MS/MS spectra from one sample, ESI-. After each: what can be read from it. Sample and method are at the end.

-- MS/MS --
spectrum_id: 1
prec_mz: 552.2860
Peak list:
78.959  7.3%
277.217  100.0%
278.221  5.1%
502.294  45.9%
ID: Ion formula probably C26H48ClNO7P-. Energy setting: 27.5.

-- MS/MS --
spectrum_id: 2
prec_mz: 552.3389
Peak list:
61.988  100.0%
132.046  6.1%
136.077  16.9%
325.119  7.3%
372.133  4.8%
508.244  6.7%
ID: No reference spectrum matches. Candidate ion formulas, none certain: C26H50NO11- 0.76. Assuming C26H50NO11-: main product ions: 136.077 C8H10NO-, 132.046 C8H6NO-. Energy setting: 27.5.

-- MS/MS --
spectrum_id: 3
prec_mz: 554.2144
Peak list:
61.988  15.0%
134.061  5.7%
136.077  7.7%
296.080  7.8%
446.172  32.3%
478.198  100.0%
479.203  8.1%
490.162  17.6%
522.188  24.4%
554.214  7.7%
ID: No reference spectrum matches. No formula scored well. Fragments with one fitting formula: 136.077 C8H10NO-, 134.061 C8H8NO-. Energy setting: 27.5.

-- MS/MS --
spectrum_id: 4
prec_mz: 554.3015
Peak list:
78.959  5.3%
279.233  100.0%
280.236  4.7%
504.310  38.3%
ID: Ion formula probably C26H50ClNO7P-. Energy setting: 27.5.

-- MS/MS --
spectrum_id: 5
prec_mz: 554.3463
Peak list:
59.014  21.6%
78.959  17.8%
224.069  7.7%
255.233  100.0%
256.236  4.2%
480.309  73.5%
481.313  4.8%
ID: Probably LPC 16:0, C24H50NO7P, as [M+CH3COO]-. Confidence 0.76. Energy setting: 27.5.
Peaks: 59.014 = C2H3O2- | 78.959 = O3P- | 224.069 = C7H15NO5P- | 255.233 = C16H31O2-

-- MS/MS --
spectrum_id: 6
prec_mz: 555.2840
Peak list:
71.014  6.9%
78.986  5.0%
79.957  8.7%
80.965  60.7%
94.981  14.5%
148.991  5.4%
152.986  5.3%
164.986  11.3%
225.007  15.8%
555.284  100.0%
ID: Tentatively the lipid SQMG 16:0 (C25H48O11S, [M-H]-). Confidence 0.62. Energy setting: 27.5.
Peaks: 71.014 = C3H3O2- | 78.986 = CH3O2S- | 80.965 = HO3S- | 94.981 = CH3O3S- | 148.991 = C4H5O4S- | 152.986 = C3H5O5S- | 164.986 = C4H5O5S- | 225.007 = C6H9O7S- | 555.284 = C25H47O11S- precursor

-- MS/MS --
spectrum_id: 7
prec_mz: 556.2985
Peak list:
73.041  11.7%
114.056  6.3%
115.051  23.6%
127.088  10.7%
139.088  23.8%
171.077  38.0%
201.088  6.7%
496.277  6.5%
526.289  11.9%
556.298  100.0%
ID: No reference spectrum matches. No formula scored well. Precursor loses CH2O to 526.289. Fragments with one fitting formula: 171.077 C7H11N2O3-, 127.088 C6H11N2O-, 115.051 C4H7N2O2-, 114.056 C5H8NO2-, 73.041 C2H5N2O-. Energy setting: 27.5.

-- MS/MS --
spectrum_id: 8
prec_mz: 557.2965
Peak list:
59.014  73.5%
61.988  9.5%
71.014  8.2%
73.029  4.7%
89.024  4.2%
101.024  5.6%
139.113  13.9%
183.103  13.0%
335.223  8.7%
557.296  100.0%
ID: Ion formula probably C28H45O11-. Confidence 0.66. Energy setting: 27.5.
Peaks: 59.014 = C2H3O2- | 71.014 = C3H3O2- | 73.029 = C3H5O2- | 89.024 = C3H5O3- | 101.024 = C4H5O3- | 139.113 = C9H15O- | 183.103 = C10H15O3- | 335.223 = C20H31O4- | 557.296 = C28H45O11- precursor

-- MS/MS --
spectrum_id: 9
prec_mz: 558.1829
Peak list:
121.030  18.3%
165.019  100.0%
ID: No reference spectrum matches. No formula scored well. Fragments with one fitting formula: 121.030 C7H5O2-. Energy setting: 27.5.

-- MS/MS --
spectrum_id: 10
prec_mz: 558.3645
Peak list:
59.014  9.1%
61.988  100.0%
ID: Ion formula probably C29H52NO9-. Confidence 0.83. Energy setting: 27.5.
Peaks: 59.014 = C2H3O2-

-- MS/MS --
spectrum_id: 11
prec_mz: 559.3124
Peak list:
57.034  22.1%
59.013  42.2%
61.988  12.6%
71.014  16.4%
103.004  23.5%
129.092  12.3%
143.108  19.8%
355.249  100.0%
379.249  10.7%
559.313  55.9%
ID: Ion formula probably C28H47O11-. Confidence 0.83. Energy setting: 27.5.
Peaks: 57.034 = C3H5O- | 59.013 = C2H3O2- | 71.014 = C3H3O2- | 103.004 = C3H3O4- | 129.092 = C7H13O2- | 143.108 = C8H15O2- | 559.313 = C28H47O11- precursor

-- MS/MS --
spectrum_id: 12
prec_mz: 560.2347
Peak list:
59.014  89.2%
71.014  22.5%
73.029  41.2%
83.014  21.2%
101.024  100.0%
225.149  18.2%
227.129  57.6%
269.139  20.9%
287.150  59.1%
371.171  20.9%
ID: Ion formula probably C25H38NO13-. Confidence 0.81. Energy setting: 27.5.
Peaks: 59.014 = C2H3O2- | 71.014 = C3H3O2- | 73.029 = C3H5O2- | 83.014 = C4H3O2- | 101.024 = C4H5O3- | 227.129 = C12H19O4-

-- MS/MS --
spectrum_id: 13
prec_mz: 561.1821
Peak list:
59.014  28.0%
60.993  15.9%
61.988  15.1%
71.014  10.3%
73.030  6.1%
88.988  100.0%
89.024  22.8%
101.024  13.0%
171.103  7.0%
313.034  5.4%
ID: Ion formula probably C24H33O15-. Confidence 0.65. Energy setting: 27.5.
Peaks: 59.014 = C2H3O2- | 60.993 = CHO3- | 71.014 = C3H3O2- | 73.030 = C3H5O2- | 88.988 = C2HO4- | 89.024 = C3H5O3- | 101.024 = C4H5O3- | 171.103 = C9H15O3-

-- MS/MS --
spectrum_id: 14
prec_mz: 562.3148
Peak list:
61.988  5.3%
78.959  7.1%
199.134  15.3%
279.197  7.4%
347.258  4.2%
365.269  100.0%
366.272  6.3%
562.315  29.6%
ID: Likely formula C27H50NO9P ([M-H]-, ion C27H49NO9P-). Energy setting: 27.5.

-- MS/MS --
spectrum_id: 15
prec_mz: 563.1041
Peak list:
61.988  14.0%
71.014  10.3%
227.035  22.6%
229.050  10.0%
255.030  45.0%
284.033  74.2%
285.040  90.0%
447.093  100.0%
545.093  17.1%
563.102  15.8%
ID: Ion formula C25H23O15-; adduct and structure open. Energy setting: 27.5.

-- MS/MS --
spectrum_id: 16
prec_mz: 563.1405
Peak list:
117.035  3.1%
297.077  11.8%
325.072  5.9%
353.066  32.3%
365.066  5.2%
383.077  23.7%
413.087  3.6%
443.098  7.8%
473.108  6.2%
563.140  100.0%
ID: Ion formula C26H27O14-; adduct and structure open. Energy setting: 27.5.

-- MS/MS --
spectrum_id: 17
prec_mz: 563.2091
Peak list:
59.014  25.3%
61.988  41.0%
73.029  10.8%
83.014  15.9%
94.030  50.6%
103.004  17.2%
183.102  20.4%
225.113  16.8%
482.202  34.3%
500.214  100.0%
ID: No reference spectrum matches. No formula scored well. Fragments with one fitting formula: 103.004 C3H3O4-, 94.030 C5H4NO-, 83.014 C4H3O2-, 73.029 C3H5O2-, 59.014 C2H3O2-. Energy setting: 27.5.

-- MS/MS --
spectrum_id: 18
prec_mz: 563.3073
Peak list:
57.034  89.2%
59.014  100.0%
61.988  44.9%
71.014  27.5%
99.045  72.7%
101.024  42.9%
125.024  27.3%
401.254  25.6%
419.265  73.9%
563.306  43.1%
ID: Ion formula probably C27H47O12-. Confidence 0.88. Energy setting: 27.5.
Peaks: 57.034 = C3H5O- | 59.014 = C2H3O2- | 71.014 = C3H3O2- | 99.045 = C5H7O2- | 101.024 = C4H5O3- | 125.024 = C6H5O3- | 419.265 = C21H39O8- | 563.306 = C27H47O12- precursor

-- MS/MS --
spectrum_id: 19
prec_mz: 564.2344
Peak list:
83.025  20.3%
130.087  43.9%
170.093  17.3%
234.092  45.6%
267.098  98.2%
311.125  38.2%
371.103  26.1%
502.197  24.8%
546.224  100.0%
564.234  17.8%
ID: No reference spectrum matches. No formula scored well. Fragments with one fitting formula: 130.087 C6H12NO2-, 83.025 C3H3N2O-. Energy setting: 27.5.

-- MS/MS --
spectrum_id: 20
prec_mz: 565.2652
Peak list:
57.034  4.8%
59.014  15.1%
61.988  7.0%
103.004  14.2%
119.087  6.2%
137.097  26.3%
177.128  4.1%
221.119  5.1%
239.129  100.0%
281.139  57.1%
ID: Ion formula probably C29H41O11-. Confidence 0.76. Energy setting: 27.5.
Peaks: 57.034 = C3H5O- | 59.014 = C2H3O2- | 103.004 = C3H3O4- | 119.087 = C9H11- | 137.097 = C9H13O- | 177.128 = C12H17O- | 221.119 = C13H17O3- | 239.129 = C13H19O4-

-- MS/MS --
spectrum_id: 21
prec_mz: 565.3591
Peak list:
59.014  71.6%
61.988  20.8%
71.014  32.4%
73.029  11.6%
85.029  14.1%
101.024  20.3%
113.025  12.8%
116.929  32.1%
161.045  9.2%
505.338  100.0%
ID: Ion formula C28H53O11-; adduct and structure open. Class: Fatty Acyls. Confidence 0.98. Energy setting: 27.5.
Peaks: 59.014 = C2H3O2- | 71.014 = C3H3O2- | 73.029 = C3H5O2- | 85.029 = C4H5O2- | 101.024 = C4H5O3- | 113.025 = C5H5O3- | 161.045 = C6H9O5-

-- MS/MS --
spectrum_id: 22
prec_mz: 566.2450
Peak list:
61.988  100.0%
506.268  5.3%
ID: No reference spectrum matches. Candidate ion formulas, none certain: C28H42NO7P2- 0.44. Energy setting: 27.5.

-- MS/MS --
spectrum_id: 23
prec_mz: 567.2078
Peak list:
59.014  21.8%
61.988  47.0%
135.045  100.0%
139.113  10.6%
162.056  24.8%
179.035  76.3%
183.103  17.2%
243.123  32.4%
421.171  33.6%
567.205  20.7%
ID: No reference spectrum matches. No formula scored well. Fragments with one fitting formula: 139.113 C9H15O-, 59.014 C2H3O2-. Energy setting: 27.5.

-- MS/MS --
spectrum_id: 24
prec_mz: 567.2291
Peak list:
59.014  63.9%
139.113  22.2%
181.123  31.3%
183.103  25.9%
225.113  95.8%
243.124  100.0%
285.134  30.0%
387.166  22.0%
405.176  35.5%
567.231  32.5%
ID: Likely formula C24H40O15 ([M-H]-, ion C24H39O15-). Confidence 0.96. Energy setting: 27.5.
Peaks: 59.014 = C2H3O2- | 139.113 = C9H15O- | 181.123 = C11H17O2- | 183.103 = C10H15O3- | 285.134 = C14H21O6- | 387.166 = C18H27O9- | 567.231 = C24H39O15- precursor

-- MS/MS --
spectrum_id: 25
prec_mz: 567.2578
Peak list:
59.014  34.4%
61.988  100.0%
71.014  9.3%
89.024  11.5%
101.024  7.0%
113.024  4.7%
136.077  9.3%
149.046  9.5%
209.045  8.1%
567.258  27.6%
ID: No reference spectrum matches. No formula scored well. Fragments with one fitting formula: 136.077 C8H10NO-, 101.024 C4H5O3-, 89.024 C3H5O3-, 71.014 C3H3O2-, 59.014 C2H3O2-. Energy setting: 27.5.

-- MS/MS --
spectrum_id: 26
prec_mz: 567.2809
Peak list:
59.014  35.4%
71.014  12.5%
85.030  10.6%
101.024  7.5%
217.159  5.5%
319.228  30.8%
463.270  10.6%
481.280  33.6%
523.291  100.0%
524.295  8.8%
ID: Likely formula C29H44O11 ([M-H]-, ion C29H43O11-). Energy setting: 27.5.

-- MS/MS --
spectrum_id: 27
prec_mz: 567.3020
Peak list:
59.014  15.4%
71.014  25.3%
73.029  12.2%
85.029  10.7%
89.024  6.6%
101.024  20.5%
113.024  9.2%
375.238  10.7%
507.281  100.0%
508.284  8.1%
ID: Likely formula C24H44O11 ([M+CH3COO]-, ion C26H47O13-). Energy setting: 27.5.

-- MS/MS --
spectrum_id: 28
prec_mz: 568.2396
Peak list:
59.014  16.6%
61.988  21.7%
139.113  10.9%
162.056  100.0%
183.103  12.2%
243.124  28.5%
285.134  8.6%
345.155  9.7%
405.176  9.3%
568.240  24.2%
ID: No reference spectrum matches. No formula scored well. Fragments with one fitting formula: 139.113 C9H15O-, 59.014 C2H3O2-. Energy setting: 27.5.

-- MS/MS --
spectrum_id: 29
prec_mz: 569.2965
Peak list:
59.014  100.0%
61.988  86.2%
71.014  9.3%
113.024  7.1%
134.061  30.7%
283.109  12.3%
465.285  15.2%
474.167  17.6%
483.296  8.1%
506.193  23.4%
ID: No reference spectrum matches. No formula scored well. Fragments with one fitting formula: 134.061 C8H8NO-, 113.024 C5H5O3-, 71.014 C3H3O2-, 59.014 C2H3O2-. Energy setting: 27.5.

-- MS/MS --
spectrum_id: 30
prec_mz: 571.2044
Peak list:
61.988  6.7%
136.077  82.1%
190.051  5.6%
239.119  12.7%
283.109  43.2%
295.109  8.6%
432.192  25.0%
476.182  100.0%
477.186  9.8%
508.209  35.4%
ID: Likely formula C27H32N4O10 ([M-H]-, ion C27H31N4O10-). Confidence 0.76. Energy setting: 27.5.
Peaks: 136.077 = C8H10NO- | 190.051 = C10H8NO3- | 239.119 = C15H15N2O- | 432.192 = C22H28N2O7-• | 476.182 = C23H28N2O9-•

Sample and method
Study organism: Sedum alfredii
Mass spectrometer: Q Exactive
Dataset: Reference metabolome of Sedum alfredii, several tissues, redundant spectra removed
